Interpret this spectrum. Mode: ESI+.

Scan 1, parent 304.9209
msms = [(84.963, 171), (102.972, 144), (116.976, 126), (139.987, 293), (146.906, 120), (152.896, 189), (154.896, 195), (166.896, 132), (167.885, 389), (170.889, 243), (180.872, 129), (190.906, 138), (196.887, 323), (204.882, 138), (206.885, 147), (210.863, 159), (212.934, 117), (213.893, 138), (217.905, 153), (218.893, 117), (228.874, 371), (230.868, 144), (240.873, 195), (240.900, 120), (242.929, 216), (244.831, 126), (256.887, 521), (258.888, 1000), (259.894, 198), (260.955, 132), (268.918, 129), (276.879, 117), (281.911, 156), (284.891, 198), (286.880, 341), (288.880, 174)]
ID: Likely inorganic or metal-containing ion. It comes off at 612 s.

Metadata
Organism or sample type: Homo sapiens
Acquired on: maXis
Study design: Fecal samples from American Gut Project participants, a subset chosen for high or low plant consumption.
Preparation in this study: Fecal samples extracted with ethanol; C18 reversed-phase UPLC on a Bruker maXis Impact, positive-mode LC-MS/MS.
Run details: material: feces; extract: ethanol; method: C18 RP-UPLC, Bruker maXis Impact, positive mode
Project: AGP high/low plant consumption subset
Accession: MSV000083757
